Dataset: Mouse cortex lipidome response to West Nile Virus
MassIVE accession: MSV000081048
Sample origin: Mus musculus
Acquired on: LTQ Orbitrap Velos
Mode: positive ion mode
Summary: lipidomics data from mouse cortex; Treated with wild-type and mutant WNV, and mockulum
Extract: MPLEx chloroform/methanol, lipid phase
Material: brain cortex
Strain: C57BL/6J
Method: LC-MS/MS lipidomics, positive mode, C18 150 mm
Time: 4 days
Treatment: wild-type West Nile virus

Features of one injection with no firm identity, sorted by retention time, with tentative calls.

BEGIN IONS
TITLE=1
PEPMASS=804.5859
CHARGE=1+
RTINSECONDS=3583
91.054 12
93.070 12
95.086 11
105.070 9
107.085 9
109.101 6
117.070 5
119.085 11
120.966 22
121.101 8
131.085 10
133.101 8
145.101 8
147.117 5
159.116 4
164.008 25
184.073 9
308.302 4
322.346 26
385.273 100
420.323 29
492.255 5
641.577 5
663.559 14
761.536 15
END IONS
Best ion formula, uncertain: C47H83NO7P+. Likely class: Glycerophospholipids.
Peaks: m/z 91.054 C7H7+ | m/z 93.070 C7H9+ | m/z 95.086 C7H11+ | m/z 105.070 C8H9+ | m/z 107.085 C8H11+ | m/z 109.101 C8H13+ | m/z 117.070 C9H9+ | m/z 119.085 C9H11+ | m/z 121.101 C9H13+ | m/z 131.085 C10H11+ | m/z 133.101 C10H13+ | m/z 145.101 C11H13+ | m/z 147.117 C11H15+ | m/z 159.116 C12H15+ | m/z 184.073 C5H15NO4P+ | m/z 322.346 C22H44N+ | m/z 385.273 C25H37O3+ | m/z 420.323 C22H47NO4P+ | m/z 761.536 C44H76NO7P+•

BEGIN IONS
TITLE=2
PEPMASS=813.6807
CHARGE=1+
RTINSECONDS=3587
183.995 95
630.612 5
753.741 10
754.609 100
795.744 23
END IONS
Best ion formula, uncertain: C47H94N2O6P+. A better scan would help confirm this.

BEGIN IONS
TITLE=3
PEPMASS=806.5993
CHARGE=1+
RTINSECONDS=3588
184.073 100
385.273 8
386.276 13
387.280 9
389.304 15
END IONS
Best ion formula, uncertain: C47H85NO7P+.
Peaks: m/z 184.073 C5H15NO4P+ | m/z 385.273 C25H37O3+ | m/z 389.304 C25H41O3+

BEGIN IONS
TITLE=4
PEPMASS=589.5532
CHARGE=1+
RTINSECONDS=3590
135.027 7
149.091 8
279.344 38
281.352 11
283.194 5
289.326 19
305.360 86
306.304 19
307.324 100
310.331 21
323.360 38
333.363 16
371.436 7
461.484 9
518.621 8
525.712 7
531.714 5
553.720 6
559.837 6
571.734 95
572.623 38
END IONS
Best ion formula, uncertain: C39H73O3+. A better scan would help confirm this.

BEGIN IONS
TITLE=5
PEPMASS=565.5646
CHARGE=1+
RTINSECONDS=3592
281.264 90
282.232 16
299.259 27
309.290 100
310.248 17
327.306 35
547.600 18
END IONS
The ion is C36H73N2O2+. A better scan would help confirm this. Some main peaks are unassigned, so the spectrum may be mixed.

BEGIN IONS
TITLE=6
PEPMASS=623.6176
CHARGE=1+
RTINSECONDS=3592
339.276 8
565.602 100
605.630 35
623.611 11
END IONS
Reads as inorganic or metal-containing ion. A better scan would help confirm this.

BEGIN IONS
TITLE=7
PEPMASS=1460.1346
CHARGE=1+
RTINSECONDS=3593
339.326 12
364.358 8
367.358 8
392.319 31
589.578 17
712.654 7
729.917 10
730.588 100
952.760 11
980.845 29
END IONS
Best ion formula, uncertain: C82H161N2O14P2+. Another ion of the same compound would help confirm this. Some main peaks are unassigned, so the spectrum may be mixed.

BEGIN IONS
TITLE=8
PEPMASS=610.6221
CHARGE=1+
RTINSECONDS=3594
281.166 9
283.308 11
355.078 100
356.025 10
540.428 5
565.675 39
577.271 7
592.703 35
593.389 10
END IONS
Reads as siloxane background ion. A better scan would help confirm this.

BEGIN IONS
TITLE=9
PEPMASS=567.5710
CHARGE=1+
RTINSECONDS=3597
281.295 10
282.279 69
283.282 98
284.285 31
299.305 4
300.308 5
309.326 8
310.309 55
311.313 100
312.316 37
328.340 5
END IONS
The ion is C36H73N2O2+. The selected precursor is its M+2 isotope peak.

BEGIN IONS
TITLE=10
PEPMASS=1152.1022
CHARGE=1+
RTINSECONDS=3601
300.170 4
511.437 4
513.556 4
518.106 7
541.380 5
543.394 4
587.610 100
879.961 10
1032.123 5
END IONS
Best ion formula, uncertain: C72H144N4NaO4+. Another ion of the same compound would help confirm this. Some main peaks are unassigned, so the spectrum may be mixed.

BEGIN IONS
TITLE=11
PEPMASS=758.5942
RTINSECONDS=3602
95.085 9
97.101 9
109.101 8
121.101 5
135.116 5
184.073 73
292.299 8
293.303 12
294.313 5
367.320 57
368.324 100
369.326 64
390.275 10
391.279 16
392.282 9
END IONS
Low-mass fragments fit 135.116 C10H15+, 121.101 C9H13+, 109.101 C8H13+, 97.101 C7H13+, 95.085 C7H11+.

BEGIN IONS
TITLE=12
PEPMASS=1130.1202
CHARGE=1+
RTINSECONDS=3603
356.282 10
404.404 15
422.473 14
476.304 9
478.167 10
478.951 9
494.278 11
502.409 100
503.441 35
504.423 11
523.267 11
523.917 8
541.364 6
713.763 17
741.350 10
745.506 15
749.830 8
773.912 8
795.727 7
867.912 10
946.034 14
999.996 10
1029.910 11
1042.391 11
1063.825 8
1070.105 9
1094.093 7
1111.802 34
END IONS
The ion is C72H145N4O4+. Another ion of the same compound would help confirm this.

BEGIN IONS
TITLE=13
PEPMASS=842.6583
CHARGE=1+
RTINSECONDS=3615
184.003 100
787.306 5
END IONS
Best ion formula, uncertain: C48H93NO8P+. A better scan would help confirm this.

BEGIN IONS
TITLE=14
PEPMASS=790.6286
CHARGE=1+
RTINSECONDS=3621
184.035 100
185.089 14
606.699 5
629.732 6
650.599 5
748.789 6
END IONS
The ion is C44H89NO8P+.

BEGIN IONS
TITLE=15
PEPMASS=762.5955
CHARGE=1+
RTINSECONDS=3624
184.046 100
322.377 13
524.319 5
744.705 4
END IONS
Best ion formula, uncertain: C42H85NO8P+. A better scan would help confirm this.
